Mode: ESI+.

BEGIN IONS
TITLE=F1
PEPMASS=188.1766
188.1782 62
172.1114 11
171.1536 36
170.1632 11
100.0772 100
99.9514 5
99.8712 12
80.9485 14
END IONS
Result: C9H22N3O+; most likely C9H21N3O as [M+H]+. No structure assigned. tR 21 s.
Structure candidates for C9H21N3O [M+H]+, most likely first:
  N1-Acetylspermidine, CC(=O)NCCCNCCCCN: 0.33
  5-amino-N-(4-aminobutyl)pentanamide, NCCCCNC(=O)CCCCN: 0.05
  other: 0.62
Peak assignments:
  100.0772 = C5H10NO+ (loss of C4H12N2)
  188.1782 = C9H22N3O+ (precursor)

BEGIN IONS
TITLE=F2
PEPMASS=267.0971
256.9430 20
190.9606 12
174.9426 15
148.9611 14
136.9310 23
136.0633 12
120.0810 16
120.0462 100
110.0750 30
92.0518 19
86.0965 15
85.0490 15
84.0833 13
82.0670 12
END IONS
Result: C12H15N2O5+; most likely C12H14N2O5 as [M+H]+. No structure assigned. This scan alone may not settle the call. tR 75 s.
Structure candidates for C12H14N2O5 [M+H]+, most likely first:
  Aminobenzoyl-glutamate, Nc1ccc(C(=O)NC(CCC(=O)O)C(=O)O)cc1: 0.31
  other: 0.69
Peak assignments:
  82.0670 = C5H8N+ (loss of C7H7NO5)
  92.0518 = C6H6N+ (loss of C6H9NO5)
  120.0462 = C7H6NO+ (loss of C5H9NO4)
  120.0810 = C8H10N+ (loss of C4H5NO5)

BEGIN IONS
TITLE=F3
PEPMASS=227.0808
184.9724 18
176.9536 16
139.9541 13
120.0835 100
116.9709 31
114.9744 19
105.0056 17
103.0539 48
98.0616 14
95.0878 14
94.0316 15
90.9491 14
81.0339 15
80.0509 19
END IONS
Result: Best ion formula, uncertain: C11H12N2NaO2+. Another ion of the same compound would help confirm this. Some main peaks are unassigned, so the spectrum may be mixed. tR 50 s.

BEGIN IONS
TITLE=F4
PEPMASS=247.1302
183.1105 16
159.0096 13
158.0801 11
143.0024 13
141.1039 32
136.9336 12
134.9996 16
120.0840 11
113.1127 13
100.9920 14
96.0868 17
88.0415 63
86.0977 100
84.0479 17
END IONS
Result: Best ion formula, uncertain: C10H19N2O5+. tR 85 s.
Structure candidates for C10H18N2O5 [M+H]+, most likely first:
  Leu-Asp, CC(C)CC(N)C(=O)NC(CC(=O)O)C(=O)O: 0.06
  aspartylleucine, CC(C)CC(NC(=O)C(N)CC(=O)O)C(=O)O: 0.05
  Asp-Ile, CCC(C)C(NC(=O)C(N)CC(=O)O)C(=O)O: 0.04
  other: 0.85
Peak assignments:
  86.0977 = C5H12N+ (loss of C5H7NO5)
  88.0415 = C3H6NO2+ (loss of C7H13NO3)
  141.1039 = C7H13N2O+ (loss of C3H6O4)

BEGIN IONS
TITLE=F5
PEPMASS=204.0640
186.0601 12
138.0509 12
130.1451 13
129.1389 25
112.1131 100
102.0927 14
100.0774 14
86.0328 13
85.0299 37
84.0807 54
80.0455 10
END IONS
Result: Composition C9H11NNaO3+; not identified further. Another ion of the same compound would help confirm this. tR 32 s.

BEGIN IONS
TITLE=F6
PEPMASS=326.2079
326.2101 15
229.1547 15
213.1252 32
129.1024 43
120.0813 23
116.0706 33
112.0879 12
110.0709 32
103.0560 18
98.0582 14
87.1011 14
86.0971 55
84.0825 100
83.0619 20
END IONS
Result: Best ion formula, uncertain: C16H28N3O4+. tR 135 s.
Structure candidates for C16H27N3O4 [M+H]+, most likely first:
  Ile-Pro-Pro, CCC(C)C(N)C(=O)N1CCCC1C(=O)N1CCCC1C(=O)O: 0.37
  Leu-Pro-Pro, CC(C)CC(N)C(=O)N1CCCC1C(=O)N1CCCC1C(=O)O: 0.04
  other: 0.59
Peak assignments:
  83.0619 = C4H7N2+
  84.0825 = C5H10N+
  86.0971 = C5H12N+
  103.0560 = C8H7+
  110.0709 = C5H8N3+
  112.0879 = C5H10N3+
  116.0706 = C5H10NO2+
  120.0813 = C8H10N+
  129.1024 = C6H13N2O+ (loss of C10H15NO3)
  213.1252 = C10H17N2O3+ (loss of C6H11NO)
  229.1547 = C11H21N2O3+ (loss of C5H7NO)
  326.2101 = C16H28N3O4+ (precursor)

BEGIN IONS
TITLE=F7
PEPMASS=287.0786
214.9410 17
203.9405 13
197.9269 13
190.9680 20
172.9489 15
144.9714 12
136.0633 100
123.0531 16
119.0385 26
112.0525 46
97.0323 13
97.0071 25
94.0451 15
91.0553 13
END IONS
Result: Best ion formula, uncertain: C11H12N4NaO4+. Another ion of the same compound would help confirm this. tR 107 s.
Peak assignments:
  91.0553 = C7H7+ (loss of C4H5N4NaO4)

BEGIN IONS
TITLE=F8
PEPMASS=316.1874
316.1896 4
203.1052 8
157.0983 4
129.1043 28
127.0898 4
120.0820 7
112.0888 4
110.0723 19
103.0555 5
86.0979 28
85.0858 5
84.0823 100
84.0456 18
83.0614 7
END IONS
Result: C14H26N3O5+; most likely C14H25N3O5 as [M+H]+. No structure assigned. This scan alone may not settle the call. tR 131 s.
Peak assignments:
  83.0614 = C4H7N2+
  84.0456 = C4H6NO+
  84.0823 = C5H10N+
  86.0979 = C5H12N+
  103.0555 = C8H7+
  110.0723 = C5H8N3+
  120.0820 = C8H10N+ (loss of C6H16N2O5)
  129.1043 = C6H13N2O+ (loss of C8H13NO4)
  157.0983 = C7H13N2O2+ (loss of C7H13NO3)
  203.1052 = C8H15N2O4+ (loss of C6H11NO)
  316.1896 = C14H26N3O5+ (precursor)

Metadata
Source: Mus musculus
MS platform: maXis
Preparation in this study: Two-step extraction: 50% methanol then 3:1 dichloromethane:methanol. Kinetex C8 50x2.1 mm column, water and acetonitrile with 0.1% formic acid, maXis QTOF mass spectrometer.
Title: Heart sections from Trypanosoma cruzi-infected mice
